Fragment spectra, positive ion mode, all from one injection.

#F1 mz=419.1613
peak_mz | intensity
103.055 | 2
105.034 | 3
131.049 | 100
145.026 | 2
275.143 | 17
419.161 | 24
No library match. Formula: undetermined. Retention time: 10.7 min.

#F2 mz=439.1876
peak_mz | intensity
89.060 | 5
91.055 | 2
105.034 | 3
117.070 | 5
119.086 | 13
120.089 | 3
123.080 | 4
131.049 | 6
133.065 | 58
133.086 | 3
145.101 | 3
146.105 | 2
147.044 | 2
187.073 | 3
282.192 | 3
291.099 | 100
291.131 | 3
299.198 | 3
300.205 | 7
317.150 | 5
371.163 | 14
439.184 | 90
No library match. Formula: undetermined. Low-mass fragments fit 133.065 C9H9O+, 119.086 C9H11+. Retention time: 10.7 min.

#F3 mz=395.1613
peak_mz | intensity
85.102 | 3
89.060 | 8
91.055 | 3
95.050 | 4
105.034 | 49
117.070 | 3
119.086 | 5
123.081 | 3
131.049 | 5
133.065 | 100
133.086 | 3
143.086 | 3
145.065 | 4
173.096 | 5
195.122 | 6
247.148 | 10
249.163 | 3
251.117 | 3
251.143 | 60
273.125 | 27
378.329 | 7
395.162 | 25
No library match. Formula: undetermined. Low-mass fragments fit 119.086 C9H11+, 89.060 C4H9O2+. Retention time: 10.8 min.

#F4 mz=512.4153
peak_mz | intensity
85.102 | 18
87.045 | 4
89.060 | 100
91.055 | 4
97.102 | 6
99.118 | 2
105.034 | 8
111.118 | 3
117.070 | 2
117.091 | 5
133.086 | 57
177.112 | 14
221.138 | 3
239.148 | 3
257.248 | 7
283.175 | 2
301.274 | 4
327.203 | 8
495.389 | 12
Likely Dodecylheptaglycol, CCCCCCCCCCCCOCCOCCOCCOCCOCCOCCOCCO or a close isomer (C26H54O8, [M+NH4]+). Likely class: Organooxygen compounds. (p = 0.70). Retention time: 10.8 min.
Assigned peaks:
- 85.102 = C6H13+
- 89.060 = C4H9O2+
- 91.055 = C7H7+
- 97.102 = C7H13+
- 105.034 = C7H5O+
- 117.091 = C6H13O2+
- 133.086 = C6H13O3+
- 177.112 = C8H17O4+
- 257.248 = C16H33O2+
- 327.203 = C14H31O8+
Candidates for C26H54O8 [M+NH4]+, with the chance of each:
- 0.70 Dodecylheptaglycol, CCCCCCCCCCCCOCCOCCOCCOCCOCCOCCOCCO
- 0.30 none of these

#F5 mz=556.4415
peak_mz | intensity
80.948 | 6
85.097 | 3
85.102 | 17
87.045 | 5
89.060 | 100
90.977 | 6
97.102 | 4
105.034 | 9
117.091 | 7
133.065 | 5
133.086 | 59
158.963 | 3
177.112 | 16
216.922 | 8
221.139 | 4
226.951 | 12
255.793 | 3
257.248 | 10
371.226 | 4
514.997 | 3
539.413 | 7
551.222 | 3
Tentatively Octaethylene glycol monododecyl ether, CCCCCCCCCCCCOCCOCCOCCOCCOCCOCCOCCOCCO or a related isomer (C28H58O9, [M+NH4]+). Likely class: Organooxygen compounds. (p = 0.55). Retention time: 10.8 min.
Assigned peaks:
- 85.102 = C6H13+
- 87.045 = C4H7O2+
- 89.060 = C4H9O2+
- 97.102 = C7H13+
- 105.034 = C7H5O+
- 117.091 = C6H13O2+
- 133.065 = C9H9O+
- 133.086 = C6H13O3+
- 177.112 = C8H17O4+
- 221.139 = C10H21O5+
- 257.248 = C16H33O2+
Candidates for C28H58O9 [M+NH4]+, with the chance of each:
- 0.55 Octaethylene glycol monododecyl ether, CCCCCCCCCCCCOCCOCCOCCOCCOCCOCCOCCOCCO
- 0.45 none of these

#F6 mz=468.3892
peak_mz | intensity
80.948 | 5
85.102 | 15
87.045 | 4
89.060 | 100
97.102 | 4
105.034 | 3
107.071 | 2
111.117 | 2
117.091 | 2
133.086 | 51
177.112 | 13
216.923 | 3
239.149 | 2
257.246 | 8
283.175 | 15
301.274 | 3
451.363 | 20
Likely formula C24H50O7 ([M+NH4]+, ion C24H54NO7+). Likely class: Organooxygen compounds. (p = 0.82). Retention time: 10.8 min.
Assigned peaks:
- 85.102 = C6H13+
- 283.175 = C12H27O7+
- 451.363 = C24H51O7+ loss of NH3
Candidates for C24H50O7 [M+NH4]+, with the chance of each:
- 0.38 Hexaethylene glycol monododecyl ether, CCCCCCCCCCCCOCCOCCOCCOCCOCCOCCO
- 0.05 CCCCCCCCCCC(C)OCCOCCOCCOCCOCCOCCO (in silico)
- 0.57 none of these

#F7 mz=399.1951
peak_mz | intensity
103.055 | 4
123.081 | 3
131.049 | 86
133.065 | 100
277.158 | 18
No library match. Formula candidates: C19H31N2O5S+, score 0.16. Low-mass fragments fit 133.065 C9H9O+. Retention time: 10.8 min.

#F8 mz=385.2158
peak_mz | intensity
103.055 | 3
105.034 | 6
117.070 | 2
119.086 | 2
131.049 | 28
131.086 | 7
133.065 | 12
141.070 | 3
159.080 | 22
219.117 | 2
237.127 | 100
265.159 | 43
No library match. Formula candidates: C19H33N2O4S+, score 0.17. Low-mass fragments fit 131.086 C10H11+. Retention time: 10.8 min.

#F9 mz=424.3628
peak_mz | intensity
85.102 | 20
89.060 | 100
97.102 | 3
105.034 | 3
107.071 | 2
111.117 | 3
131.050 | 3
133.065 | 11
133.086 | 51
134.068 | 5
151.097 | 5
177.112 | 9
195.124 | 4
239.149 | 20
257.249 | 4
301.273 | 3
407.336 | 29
Likely Laureth-5, CCCCCCCCCCCCOCCOCCOCCOCCOCCO or a close isomer (C22H46O6, [M+NH4]+). (p = 0.81). Retention time: 10.8 min.
Assigned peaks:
- 85.102 = C6H13+
- 133.065 = C9H9O+
- 151.097 = C6H15O4+
- 239.149 = C10H23O6+
Candidates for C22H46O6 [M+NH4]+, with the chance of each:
- 0.81 Laureth-5, CCCCCCCCCCCCOCCOCCOCCOCCOCCO
- 0.19 none of these

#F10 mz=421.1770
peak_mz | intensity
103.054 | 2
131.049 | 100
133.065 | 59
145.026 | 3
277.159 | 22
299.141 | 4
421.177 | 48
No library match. Formula: undetermined. Retention time: 10.8 min.

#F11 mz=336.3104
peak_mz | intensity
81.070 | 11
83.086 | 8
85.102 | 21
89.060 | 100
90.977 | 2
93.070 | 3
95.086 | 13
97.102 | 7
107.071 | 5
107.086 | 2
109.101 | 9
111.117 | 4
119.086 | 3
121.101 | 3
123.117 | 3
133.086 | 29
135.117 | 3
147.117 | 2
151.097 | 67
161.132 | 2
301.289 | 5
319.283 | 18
Likely Triethylene Glycol Monododecyl Ether, CCCCCCCCCCCCOCCOCCOCCO or a close isomer (C18H38O4, [M+NH4]+). Likely class: Organooxygen compounds. (p = 0.78). Retention time: 10.8 min.
Assigned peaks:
- 81.070 = C6H9+
- 83.086 = C6H11+
- 85.102 = C6H13+
- 95.086 = C7H11+
- 97.102 = C7H13+
- 107.071 = C4H11O3+
- 109.101 = C8H13+
- 151.097 = C6H15O4+
Candidates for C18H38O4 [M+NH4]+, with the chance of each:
- 0.78 Triethylene Glycol Monododecyl Ether, CCCCCCCCCCCCOCCOCCOCCO
- 0.03 2-[2-[2-(3-methylundecoxy)ethoxy]ethoxy]ethanol, CCCCCCCCC(C)CCOCCOCCOCCO
- 0.19 none of these

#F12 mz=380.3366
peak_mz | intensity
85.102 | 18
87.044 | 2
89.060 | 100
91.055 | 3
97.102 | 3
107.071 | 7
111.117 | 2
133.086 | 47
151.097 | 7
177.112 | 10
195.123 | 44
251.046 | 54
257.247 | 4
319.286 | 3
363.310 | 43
Likely 3,6,9,12-Tetraoxatetracosan-1-ol, CCCCCCCCCCCCOCCOCCOCCOCCO or a close isomer (C20H42O5, [M+NH4]+). Likely class: Organooxygen compounds. (p = 0.72). Retention time: 10.9 min.
Assigned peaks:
- 85.102 = C6H13+
- 107.071 = C4H11O3+
- 151.097 = C6H15O4+
- 195.123 = C8H19O5+
Candidates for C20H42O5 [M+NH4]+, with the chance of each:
- 0.72 3,6,9,12-Tetraoxatetracosan-1-ol, CCCCCCCCCCCCOCCOCCOCCOCCO
- 0.03 2-[2-[2-[2-(5-methylundecoxy)ethoxy]ethoxy]ethoxy]ethanol, CCCCCCC(C)CCCCOCCOCCOCCOCCO
- 0.25 none of these

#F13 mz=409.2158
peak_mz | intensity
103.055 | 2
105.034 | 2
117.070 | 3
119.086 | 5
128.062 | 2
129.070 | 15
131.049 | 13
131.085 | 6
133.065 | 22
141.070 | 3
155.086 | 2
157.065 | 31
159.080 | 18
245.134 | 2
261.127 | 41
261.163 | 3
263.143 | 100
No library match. Formula candidates: C29H29O2+, score 0.81. Assuming C29H29O2+: fragments: 263.143 C19H19O+, 261.127 C19H17O+, 159.080 C11H11O+, 157.065 C11H9O+, 133.065 C9H9O+, 131.085 C10H11+, 131.049 C9H7O+, 129.070 C10H9+, 119.086 C9H11+. Retention time: 10.9 min.

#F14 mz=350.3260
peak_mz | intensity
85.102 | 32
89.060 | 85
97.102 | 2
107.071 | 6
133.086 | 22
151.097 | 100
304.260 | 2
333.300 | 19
Tentatively 2-[2-(2-tridecoxyethoxy)ethoxy]ethanol, CCCCCCCCCCCCCOCCOCCOCCO or a related isomer (C19H40O4, [M+NH4]+). Likely class: Organooxygen compounds. (p = 0.57). Retention time: 10.9 min.
Assigned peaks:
- 85.102 = C6H13+
- 107.071 = C4H11O3+
- 151.097 = C6H15O4+
Candidates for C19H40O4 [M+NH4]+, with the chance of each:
- 0.57 2-[2-(2-tridecoxyethoxy)ethoxy]ethanol, CCCCCCCCCCCCCOCCOCCOCCO
- 0.43 none of these

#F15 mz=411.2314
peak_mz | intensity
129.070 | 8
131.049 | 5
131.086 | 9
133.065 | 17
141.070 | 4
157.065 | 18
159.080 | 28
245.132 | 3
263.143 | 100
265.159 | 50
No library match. Formula candidates: C21H35N2O4S+, score 0.21. Low-mass fragments fit 157.065 C11H9O+, 133.065 C9H9O+, 131.086 C10H11+, 129.070 C10H9+. Retention time: 10.9 min.

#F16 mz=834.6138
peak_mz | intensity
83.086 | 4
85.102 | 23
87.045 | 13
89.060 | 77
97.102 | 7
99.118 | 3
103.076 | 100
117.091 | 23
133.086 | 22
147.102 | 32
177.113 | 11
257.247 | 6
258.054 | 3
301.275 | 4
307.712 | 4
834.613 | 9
Likely formula C41H84O15 ([M+NH4]+, ion C41H88NO15+). (p = 0.84). Retention time: 10.9 min.
Assigned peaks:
- 83.086 = C6H11+
- 85.102 = C6H13+
- 87.045 = C4H7O2+
- 89.060 = C4H9O2+
- 97.102 = C7H13+
- 103.076 = C5H11O2+
- 117.091 = C6H13O2+
- 133.086 = C6H13O3+
- 147.102 = C7H15O3+
- 177.113 = C8H17O4+
- 834.613 = C41H88NO15+ precursor
Candidates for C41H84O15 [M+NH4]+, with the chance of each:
- 0.12 CCCCCCCCCCCCOCCOCCOCCOCCOCCOCCOCCOCCOCCOCCOCCOCCOCCOCCOC (in silico)
- 0.88 none of these

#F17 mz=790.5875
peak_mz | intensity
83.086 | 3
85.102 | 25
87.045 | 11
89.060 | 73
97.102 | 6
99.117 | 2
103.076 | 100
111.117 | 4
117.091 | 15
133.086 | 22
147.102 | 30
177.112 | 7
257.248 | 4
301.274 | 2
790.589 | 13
Tentatively CCCCCCCCCCCCCOCCOCCOCCOCCOCCOCCOCCOCCOCCOCCOCCOCCOCCO or a related isomer (C39H80O14, [M+NH4]+). Likely class: Organooxygen compounds. (p = 0.50). Retention time: 10.9 min.
Assigned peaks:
- 85.102 = C6H13+
- 87.045 = C4H7O2+
- 89.060 = C4H9O2+
- 97.102 = C7H13+
- 103.076 = C5H11O2+
- 117.091 = C6H13O2+
- 133.086 = C6H13O3+
- 147.102 = C7H15O3+
- 177.112 = C8H17O4+
- 790.589 = C39H84NO14+ precursor
Candidates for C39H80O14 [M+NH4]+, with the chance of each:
- 0.10 CCCCCCCCCCCCCOCCOCCOCCOCCOCCOCCOCCOCCOCCOCCOCCOCCOCCO
- 0.90 none of these

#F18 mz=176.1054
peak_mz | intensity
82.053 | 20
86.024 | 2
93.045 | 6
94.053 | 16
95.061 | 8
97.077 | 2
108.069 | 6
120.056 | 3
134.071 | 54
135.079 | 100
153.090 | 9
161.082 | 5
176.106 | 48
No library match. Formula: undetermined. Low-mass fragments fit 134.071 C7H8N3+. Retention time: 11.0 min.

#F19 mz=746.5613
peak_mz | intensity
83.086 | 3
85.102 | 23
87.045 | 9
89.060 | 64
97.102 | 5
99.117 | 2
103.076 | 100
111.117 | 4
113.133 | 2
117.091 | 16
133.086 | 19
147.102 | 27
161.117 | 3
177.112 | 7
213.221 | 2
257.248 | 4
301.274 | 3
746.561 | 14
Tentatively CCCCCCCCCCCCOCCOCCOCCOCCOCCOCCOCCOCCOCCOCCOCCOCCOC or a related isomer (C37H76O13, [M+NH4]+). Likely class: Organooxygen compounds. (p = 0.63). Retention time: 11.0 min.
Assigned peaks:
- 85.102 = C6H13+
- 87.045 = C4H7O2+
- 89.060 = C4H9O2+
- 97.102 = C7H13+
- 103.076 = C5H11O2+
- 111.117 = C8H15+
- 117.091 = C6H13O2+
- 133.086 = C6H13O3+
- 147.102 = C7H15O3+
- 177.112 = C8H17O4+
- 746.561 = C37H80NO13+ precursor
Candidates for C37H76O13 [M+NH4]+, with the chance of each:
- 0.63 CCCCCCCCCCCCOCCOCCOCCOCCOCCOCCOCCOCCOCCOCCOCCOCCOC
- 0.37 none of these

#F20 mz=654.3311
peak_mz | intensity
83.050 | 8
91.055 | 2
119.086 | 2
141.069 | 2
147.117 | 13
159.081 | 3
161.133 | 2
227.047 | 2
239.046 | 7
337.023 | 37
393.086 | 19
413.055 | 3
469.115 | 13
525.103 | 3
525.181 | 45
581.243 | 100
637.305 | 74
Tentatively CC(C)(C)c1ccc(OP2(=O)OCC3(CO2)COP(=O)(Oc2ccc(C(C)(C)C)cc2C(C)(C)C)OC3)c(C(C)(C)C)c1 (C33H50O8P2, [M+NH4]+). (p = 0.66). Retention time: 11.0 min.
Assigned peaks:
- 83.050 = C5H7O+
- 147.117 = C11H15+
- 239.046 = C4H17O7P2+
- 525.181 = C25H35O8P2+
- 581.243 = C29H43O8P2+ loss of C4H11N
- 637.305 = C33H51O8P2+ loss of NH3
Candidates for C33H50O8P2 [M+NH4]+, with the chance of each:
- 0.66 CC(C)(C)c1ccc(OP2(=O)OCC3(CO2)COP(=O)(Oc2ccc(C(C)(C)C)cc2C(C)(C)C)OC3)c(C(C)(C)C)c1
- 0.34 none of these

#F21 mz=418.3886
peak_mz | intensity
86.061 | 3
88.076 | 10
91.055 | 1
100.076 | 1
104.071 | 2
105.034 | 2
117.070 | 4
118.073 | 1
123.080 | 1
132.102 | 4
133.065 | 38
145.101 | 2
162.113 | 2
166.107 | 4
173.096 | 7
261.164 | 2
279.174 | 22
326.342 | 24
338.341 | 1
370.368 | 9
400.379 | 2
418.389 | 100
Ion formula probably C24H52NO4+. Retention time: 11.0 min.

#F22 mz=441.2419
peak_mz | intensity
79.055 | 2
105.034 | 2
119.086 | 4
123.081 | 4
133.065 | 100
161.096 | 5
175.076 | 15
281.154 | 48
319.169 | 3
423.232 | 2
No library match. Formula candidates: C22H37N2O5S+, score 0.49. Retention time: 11.0 min.

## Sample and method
Source given for the study: environmental samples
Acquired on: Q Exactive
Preparation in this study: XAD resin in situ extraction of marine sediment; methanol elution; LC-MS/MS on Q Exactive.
Run details: extract: XAD resin in situ extraction; material: marine sediment
Data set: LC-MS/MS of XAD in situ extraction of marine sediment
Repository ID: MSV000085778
